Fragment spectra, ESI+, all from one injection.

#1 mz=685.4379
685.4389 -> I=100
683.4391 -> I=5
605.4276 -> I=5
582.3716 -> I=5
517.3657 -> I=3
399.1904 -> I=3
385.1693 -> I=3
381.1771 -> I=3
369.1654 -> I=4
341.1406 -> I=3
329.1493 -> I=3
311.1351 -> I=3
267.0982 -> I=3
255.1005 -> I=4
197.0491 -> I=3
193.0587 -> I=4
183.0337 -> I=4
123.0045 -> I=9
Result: Ion formula probably C42H63NaO4P+. Another ion of the same compound would help confirm this. Retention 5.4 min.

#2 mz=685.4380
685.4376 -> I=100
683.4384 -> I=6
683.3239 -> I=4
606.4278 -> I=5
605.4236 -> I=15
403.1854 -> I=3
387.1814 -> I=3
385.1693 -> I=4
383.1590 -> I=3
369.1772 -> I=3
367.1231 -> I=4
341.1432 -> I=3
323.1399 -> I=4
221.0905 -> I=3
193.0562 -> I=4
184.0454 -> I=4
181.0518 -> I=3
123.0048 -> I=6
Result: Composition C42H63NaO4P+; not identified further. Another ion of the same compound would help confirm this. Retention 5.5 min.

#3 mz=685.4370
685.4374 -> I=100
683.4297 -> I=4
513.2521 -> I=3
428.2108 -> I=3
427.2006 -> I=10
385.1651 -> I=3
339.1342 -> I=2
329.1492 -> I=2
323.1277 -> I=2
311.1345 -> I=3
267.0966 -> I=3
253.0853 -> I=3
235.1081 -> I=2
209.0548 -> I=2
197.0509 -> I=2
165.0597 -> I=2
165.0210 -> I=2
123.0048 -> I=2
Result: Composition C42H63NaO4P+; not identified further. Another ion of the same compound would help confirm this. Retention 5.8 min.

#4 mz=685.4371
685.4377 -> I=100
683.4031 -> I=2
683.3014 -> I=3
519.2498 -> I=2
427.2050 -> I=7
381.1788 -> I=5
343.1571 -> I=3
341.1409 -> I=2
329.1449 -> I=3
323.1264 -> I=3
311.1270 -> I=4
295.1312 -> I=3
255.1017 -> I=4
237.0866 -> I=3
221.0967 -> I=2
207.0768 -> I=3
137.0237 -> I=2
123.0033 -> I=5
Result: Composition C42H63NaO4P+; not identified further. Another ion of the same compound would help confirm this. Retention 5.8 min.

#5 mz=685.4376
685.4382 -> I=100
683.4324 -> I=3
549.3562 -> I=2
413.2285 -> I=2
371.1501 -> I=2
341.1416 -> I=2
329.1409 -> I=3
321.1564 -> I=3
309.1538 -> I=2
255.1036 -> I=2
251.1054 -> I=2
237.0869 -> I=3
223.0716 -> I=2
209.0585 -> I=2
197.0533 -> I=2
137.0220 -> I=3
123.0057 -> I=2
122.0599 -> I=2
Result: Ion formula probably C42H63NaO4P+. Another ion of the same compound would help confirm this. Retention 6.3 min.

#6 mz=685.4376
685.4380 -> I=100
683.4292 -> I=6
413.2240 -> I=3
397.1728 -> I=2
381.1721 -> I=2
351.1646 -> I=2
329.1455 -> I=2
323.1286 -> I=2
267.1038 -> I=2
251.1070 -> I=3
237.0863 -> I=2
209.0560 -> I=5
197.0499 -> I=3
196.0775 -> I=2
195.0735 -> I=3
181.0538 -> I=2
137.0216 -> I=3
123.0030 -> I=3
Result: Ion formula probably C42H63NaO4P+. Another ion of the same compound would help confirm this. Retention 6.4 min.

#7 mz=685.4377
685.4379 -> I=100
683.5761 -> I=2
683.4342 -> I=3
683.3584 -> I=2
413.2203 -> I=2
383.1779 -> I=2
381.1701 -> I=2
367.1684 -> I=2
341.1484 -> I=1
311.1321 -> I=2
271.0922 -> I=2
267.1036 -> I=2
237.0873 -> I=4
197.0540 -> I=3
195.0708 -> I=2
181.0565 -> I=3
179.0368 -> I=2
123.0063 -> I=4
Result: Composition C42H63NaO4P+; not identified further. Another ion of the same compound would help confirm this. Retention 6.4 min.

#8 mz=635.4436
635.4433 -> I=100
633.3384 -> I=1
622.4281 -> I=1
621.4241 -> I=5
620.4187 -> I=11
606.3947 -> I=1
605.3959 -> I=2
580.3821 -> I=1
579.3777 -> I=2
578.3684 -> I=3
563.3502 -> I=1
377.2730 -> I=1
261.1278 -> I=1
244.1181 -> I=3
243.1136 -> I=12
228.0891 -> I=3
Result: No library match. Tentative formulas, best first: C39H59N2O5+, score 0.34. Retention 6.5 min.

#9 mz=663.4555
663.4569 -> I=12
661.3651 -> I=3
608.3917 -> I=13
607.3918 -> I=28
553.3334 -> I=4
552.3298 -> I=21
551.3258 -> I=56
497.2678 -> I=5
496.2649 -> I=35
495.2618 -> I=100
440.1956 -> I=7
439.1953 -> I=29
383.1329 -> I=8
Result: Composition C42H64O4P+; not identified further. A better scan would help confirm this. Retention 6.6 min.

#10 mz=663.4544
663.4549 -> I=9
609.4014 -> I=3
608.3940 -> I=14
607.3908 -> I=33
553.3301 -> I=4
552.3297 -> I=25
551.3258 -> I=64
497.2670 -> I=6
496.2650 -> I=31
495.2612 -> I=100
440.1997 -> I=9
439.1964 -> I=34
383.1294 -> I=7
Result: Composition C42H64O4P+; not identified further. A better scan would help confirm this. Retention 6.6 min.

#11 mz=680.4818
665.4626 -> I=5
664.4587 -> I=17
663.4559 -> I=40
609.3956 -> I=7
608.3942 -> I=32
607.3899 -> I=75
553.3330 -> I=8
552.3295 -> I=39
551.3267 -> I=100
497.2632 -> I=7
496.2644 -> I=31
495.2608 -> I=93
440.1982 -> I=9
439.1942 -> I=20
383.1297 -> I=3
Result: Likely Tris(2,4-di-tert-butylphenyl)phosphate, CC(C)(C)c1ccc(OP(=O)(Oc2ccc(C(C)(C)C)cc2C(C)(C)C)Oc2ccc(C(C)(C)C)cc2C(C)(C)C)c(C(C)(C)C)c1 (C42H63O4P, [M+NH4]+). Retention 6.6 min.

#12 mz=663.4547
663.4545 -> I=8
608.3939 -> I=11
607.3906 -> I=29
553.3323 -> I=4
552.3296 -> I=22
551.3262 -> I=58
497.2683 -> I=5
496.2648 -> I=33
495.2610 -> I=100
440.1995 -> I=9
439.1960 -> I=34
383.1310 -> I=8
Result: Composition C42H64O4P+; not identified further. A better scan would help confirm this. Retention 6.7 min.

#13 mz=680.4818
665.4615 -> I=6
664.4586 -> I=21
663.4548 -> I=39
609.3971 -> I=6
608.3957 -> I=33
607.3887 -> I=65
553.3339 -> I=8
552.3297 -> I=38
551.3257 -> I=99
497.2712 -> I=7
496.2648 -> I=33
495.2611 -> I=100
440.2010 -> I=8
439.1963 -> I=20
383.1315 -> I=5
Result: Ion formula probably C42H67NO4P+. Retention 6.7 min.

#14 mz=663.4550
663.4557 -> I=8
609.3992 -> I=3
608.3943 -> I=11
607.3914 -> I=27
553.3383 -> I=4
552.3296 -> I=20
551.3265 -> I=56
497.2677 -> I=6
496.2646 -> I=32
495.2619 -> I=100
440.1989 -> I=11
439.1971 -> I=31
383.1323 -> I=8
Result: Composition C42H64O4P+; not identified further. A better scan would help confirm this. Retention 6.7 min.

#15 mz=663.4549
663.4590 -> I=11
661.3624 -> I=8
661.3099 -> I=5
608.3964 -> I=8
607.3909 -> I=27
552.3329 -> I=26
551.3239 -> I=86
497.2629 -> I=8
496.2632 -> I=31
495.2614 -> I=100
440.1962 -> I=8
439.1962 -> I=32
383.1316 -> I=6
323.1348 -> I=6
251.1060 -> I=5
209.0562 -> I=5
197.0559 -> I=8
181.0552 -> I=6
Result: Composition C42H64O4P+; not identified further. A better scan would help confirm this. Retention 7.2 min.

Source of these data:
Species: Pseudo-nitzschia multistriata
Mass spectrometer: impact HD
Study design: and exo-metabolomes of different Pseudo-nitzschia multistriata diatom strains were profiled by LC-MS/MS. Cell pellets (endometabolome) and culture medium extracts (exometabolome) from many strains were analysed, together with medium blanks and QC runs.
Material: culture supernatant (exometabolome)
Extract: methanol; C18 solid phase extraction
Title: Pseudo-nitzschia multistriata
Repository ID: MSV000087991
